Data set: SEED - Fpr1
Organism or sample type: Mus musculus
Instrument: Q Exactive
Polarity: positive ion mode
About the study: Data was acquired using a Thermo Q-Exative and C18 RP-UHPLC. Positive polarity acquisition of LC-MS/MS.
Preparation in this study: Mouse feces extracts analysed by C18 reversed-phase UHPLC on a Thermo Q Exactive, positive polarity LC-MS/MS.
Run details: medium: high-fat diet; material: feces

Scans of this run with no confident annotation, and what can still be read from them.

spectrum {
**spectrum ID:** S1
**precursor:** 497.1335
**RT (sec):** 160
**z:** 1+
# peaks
m/z=76.0217 h=90 annotation=C2H6NS+
m/z=130.0497 h=100 annotation=C5H8NO3+
m/z=148.0391 h=51 annotation=C8H6NO2+
m/z=162.0222 h=14 annotation=C5H8NO3S+
m/z=172.0603 h=41 annotation=C7H10NO4+
m/z=179.0485 h=27
m/z=189.0327 h=40
m/z=229.0636 h=16 annotation=C9H13N2O3S+
m/z=247.0745 h=35
m/z=275.0692 h=95
}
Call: Ion C20H25N4O9S+, likely [M+H]+ of C20H24N4O9S; structure open. Class: Carboxylic acids and derivatives. (p = 0.80)

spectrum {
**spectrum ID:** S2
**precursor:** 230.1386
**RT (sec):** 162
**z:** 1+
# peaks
m/z=70.0653 h=14 annotation=C4H8N+
m/z=81.0700 h=20 annotation=C6H9+
m/z=83.0856 h=15 annotation=C6H11+
m/z=99.0804 h=100 annotation=C6H11O+
m/z=109.1012 h=25 annotation=C8H13+
m/z=111.0799 h=10 annotation=C7H11O+
m/z=175.0961 h=10 annotation=C8H15O4+
m/z=184.1696 h=69
m/z=212.1275 h=10 annotation=C11H18NO3+
m/z=230.1374 h=17 annotation=C11H20NO4+ (precursor)
}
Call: Ion C11H20NO4+, likely [M+H]+ of C11H19NO4; structure open. Class: Carboxylic acids and derivatives. (p = 0.83)

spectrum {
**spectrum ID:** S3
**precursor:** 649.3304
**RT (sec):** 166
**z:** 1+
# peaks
m/z=70.0654 h=10 annotation=C4H8N+
m/z=72.0810 h=100 annotation=C4H10N+
m/z=87.0553 h=5 annotation=C3H7N2O+
m/z=120.0809 h=36 annotation=C8H10N+
m/z=129.1021 h=16 annotation=C6H13N2O+
m/z=157.0969 h=18 annotation=C7H13N2O2+
m/z=172.0716 h=20 annotation=C6H10N3O3+
m/z=214.1185 h=5 annotation=C9H16N3O3+
m/z=271.1395 h=10
m/z=319.1407 h=14
}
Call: Ion C29H45N8O9+, likely [M+H]+ of C29H44N8O9; structure open. (p = 0.82)

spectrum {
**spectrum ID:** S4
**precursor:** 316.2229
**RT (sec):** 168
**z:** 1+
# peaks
m/z=70.0653 h=21 annotation=C4H8N+
m/z=72.0810 h=18 annotation=C4H10N+
m/z=86.0965 h=100 annotation=C5H12N+
m/z=120.0807 h=47 annotation=C8H10N+
m/z=132.1016 h=12 annotation=C6H14NO2+
m/z=149.0601 h=14 annotation=C9H9O2+
m/z=157.1335 h=63 annotation=C8H17N2O+
m/z=185.1286 h=30 annotation=C9H17N2O2+
m/z=203.1177 h=5 annotation=C12H15N2O+
m/z=237.1057 h=28
}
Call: Tentatively Ala-Leu-Ile, CCC(C)C(NC(=O)C(CC(C)C)NC(=O)C(C)N)C(=O)O or a related isomer (C15H29N3O4, [M+H]+). (p = 0.51)

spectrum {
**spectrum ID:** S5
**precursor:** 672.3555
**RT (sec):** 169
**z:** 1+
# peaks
m/z=70.0654 h=57 annotation=C4H8N+
m/z=86.0964 h=18 annotation=C5H12N+
m/z=127.0866 h=7 annotation=C6H11N2O+
m/z=155.0814 h=77 annotation=C7H11N2O2+
m/z=198.1233 h=8 annotation=C9H16N3O2+
m/z=201.1237 h=7 annotation=C9H17N2O3+
m/z=226.1188 h=100 annotation=C10H16N3O3+
m/z=311.2081 h=22 annotation=C15H27N4O3+
m/z=339.2030 h=24
m/z=444.2455 h=50
}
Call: Tentative composition C29H50N7O11+. (p = 0.62)

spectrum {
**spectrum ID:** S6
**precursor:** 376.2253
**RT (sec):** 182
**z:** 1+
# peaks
m/z=70.0654 h=100 annotation=C4H8N+
m/z=86.0965 h=43 annotation=C5H12N+
m/z=104.0527 h=16
m/z=120.0808 h=23 annotation=C8H10N+
m/z=143.1182 h=11 annotation=C7H15N2O+
m/z=169.1329 h=17 annotation=C9H17N2O+
m/z=188.0707 h=19 annotation=C11H10NO2+
m/z=217.1356 h=51
m/z=245.1304 h=16
m/z=263.1387 h=43 annotation=C14H19N2O3+
}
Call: Ion C20H30N3O4+, likely [M+H]+ of C20H29N3O4; structure open. (p = 0.76)

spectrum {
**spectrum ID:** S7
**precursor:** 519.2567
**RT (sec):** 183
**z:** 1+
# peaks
m/z=70.0653 h=17 annotation=C4H8N+
m/z=72.0810 h=25 annotation=C4H10N+
m/z=86.0964 h=100 annotation=C5H12N+
m/z=120.0806 h=29 annotation=C8H10N+
m/z=150.0585 h=6
m/z=159.0915 h=39 annotation=C10H11N2+
m/z=173.1286 h=26 annotation=C8H17N2O2+
m/z=201.1230 h=14 annotation=C9H17N2O3+
m/z=245.0943 h=23 annotation=C16H11N3+•
m/z=262.1183 h=14 annotation=C13H16N3O3+
}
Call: Ion C24H35N6O7+, likely [M+H]+ of C24H34N6O7; structure open. Class: Polypeptides. A better scan would help confirm this. (p = 0.90).
Chance of each structure for C24H34N6O7 [M+H]+: CC(C)CC(NC(=O)C(CO)NC(=O)CN)C(=O)NC(Cc1c[nH]c2ccccc12)C(=O)NCC(=O)O (in silico), p=14%; not listed, p=86%

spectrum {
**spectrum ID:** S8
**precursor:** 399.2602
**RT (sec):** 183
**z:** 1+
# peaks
m/z=70.0654 h=86 annotation=C4H8N+
m/z=86.0965 h=15 annotation=C5H12N+
m/z=143.1179 h=16 annotation=C7H15N2O+
m/z=183.1490 h=4 annotation=C10H19N2O+
m/z=229.1546 h=100 annotation=C11H21N2O3+
m/z=230.1581 h=6
}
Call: Tentatively CCC(C)C(NC(=O)C1CCCN1C(=O)C(NC(=O)C(C)N)C(C)C)C(=O)O or a related isomer (C19H34N4O5, [M+H]+). (p = 0.52).
Chance of each structure for C19H34N4O5 [M+H]+: CCC(C)C(NC(=O)C1CCCN1C(=O)C(NC(=O)C(C)N)C(C)C)C(=O)O, p=36%; CC(C)CC(NC(=O)C1CCCN1C(=O)C(NC(=O)C(C)N)C(C)C)C(=O)O (in silico), p=3%; not listed, p=61%

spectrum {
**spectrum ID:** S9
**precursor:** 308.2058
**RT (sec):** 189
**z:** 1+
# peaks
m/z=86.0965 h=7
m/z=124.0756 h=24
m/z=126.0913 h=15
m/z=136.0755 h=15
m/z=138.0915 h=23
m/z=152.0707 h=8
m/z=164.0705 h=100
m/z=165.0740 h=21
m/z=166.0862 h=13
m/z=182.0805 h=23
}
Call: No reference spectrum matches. Tentative formulas, best first: C14H30NO6+ (score 0.37, explains 73%). Low-mass fragments fit 138.0915 C8H12NO+, 126.0913 C7H12NO+, 124.0756 C7H10NO+, 86.0965 C5H12N+.

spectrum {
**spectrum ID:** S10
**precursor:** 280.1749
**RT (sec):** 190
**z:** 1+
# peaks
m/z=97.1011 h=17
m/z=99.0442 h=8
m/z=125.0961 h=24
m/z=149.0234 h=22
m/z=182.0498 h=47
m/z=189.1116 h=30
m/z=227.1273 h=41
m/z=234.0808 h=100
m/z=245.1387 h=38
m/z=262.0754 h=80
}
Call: Composition C12H26NO6+; not identified further. A better scan would help confirm this.

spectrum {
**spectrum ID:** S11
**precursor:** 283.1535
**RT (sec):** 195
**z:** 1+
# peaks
m/z=107.0491 h=14 annotation=C7H7O+
m/z=121.1013 h=12 annotation=C9H13+
m/z=135.1167 h=12 annotation=C10H15+
m/z=173.0961 h=13 annotation=C12H13O+
m/z=177.0913 h=17 annotation=C11H13O2+
m/z=189.1273 h=25 annotation=C13H17O+
m/z=191.1065 h=11 annotation=C12H15O2+
m/z=219.1379 h=100 annotation=C14H19O2+
m/z=261.0415 h=92
m/z=283.1536 h=16 annotation=C15H23O5+ (precursor)
}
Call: Ion C15H23O5+, likely [M+H]+ of C15H22O5; structure open. (p = 0.71).
Chance of each structure for C15H22O5 [M+H]+: artemisinin, CC1CCC2C(C)C(=O)OC3OC4(C)CCC1C32OO4, p=9%; 3,4-dimethyl-5-carboxypropyl-2-furanpentanoic acid, Cc1c(CCCCC(=O)O)oc(CCCC(=O)O)c1C, p=3%; not listed, p=88%

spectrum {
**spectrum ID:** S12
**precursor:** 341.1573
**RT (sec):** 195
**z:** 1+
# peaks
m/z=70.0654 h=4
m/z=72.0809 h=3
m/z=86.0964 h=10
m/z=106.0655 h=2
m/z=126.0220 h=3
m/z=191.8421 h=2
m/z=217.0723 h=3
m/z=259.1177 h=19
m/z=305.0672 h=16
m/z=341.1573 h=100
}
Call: Tentative composition C20H22NO4+. What was isolated is the M+1 isotope of that ion.

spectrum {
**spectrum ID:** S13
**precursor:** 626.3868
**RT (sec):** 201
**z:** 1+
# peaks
m/z=70.0654 h=61 annotation=C4H8N+
m/z=72.0809 h=25 annotation=C4H10N+
m/z=86.0965 h=52 annotation=C5H12N+
m/z=155.0815 h=32 annotation=C7H11N2O2+
m/z=212.1029 h=100 annotation=C9H14N3O3+
m/z=229.1536 h=26
m/z=297.1908 h=59
m/z=325.1864 h=53
m/z=410.2751 h=25
m/z=438.2705 h=22 annotation=C21H36N5O5+
}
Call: Tentatively CCC(C)C(NC(=O)CNC(=O)C(CC(C)C)NC(=O)C1CCCN1)C(=O)NC(C(=O)NCC(=O)NCC(=O)O)C(C)CC or a related isomer (C29H51N7O8, [M+H]+). (p = 0.51)

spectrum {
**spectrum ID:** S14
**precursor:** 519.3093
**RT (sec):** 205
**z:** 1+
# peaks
m/z=86.0964 h=27 annotation=C5H12N+
m/z=120.0809 h=18 annotation=C8H10N+
m/z=126.0220 h=100 annotation=C2H8NO3S+
m/z=159.1171 h=16 annotation=C12H15+
m/z=281.2249 h=7
m/z=305.2255 h=21
m/z=323.2386 h=27
m/z=448.2517 h=30 annotation=C25H38NO4S+
m/z=466.2617 h=67 annotation=C25H40NO5S+
m/z=467.2625 h=7
}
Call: Ion C25H47N2O7S+, likely [M+NH4]+ of C25H43NO7S; structure open. (p = 0.72).
Chance of each structure for C25H43NO7S [M+NH4]+: CC(CC(=O)NCCS(=O)(=O)O)C1CCC2C3C(O)C(O)C4CC(O)CCC4(C)C3CCC12C (in silico), p=10%; CC(CC(=O)NCCS(=O)(=O)O)C1CCC2C3C(O)CC4CC(O)CCC4(C)C3CC(O)C12C, p=8%; not listed, p=82%

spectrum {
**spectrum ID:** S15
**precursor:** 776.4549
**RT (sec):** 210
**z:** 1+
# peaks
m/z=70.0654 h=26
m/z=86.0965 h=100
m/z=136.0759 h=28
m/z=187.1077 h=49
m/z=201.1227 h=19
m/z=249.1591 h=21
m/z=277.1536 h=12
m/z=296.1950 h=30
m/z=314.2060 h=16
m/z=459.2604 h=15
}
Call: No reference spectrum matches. Formula: undetermined. Low-mass fragments fit 136.0759 C8H10NO+, 86.0965 C5H12N+, 70.0654 C4H8N+. Commonly read as 136.0759 (tyrosine immonium), 86.0965 (leucine or isoleucine immonium), 70.0654 (proline immonium), though other structures fit.
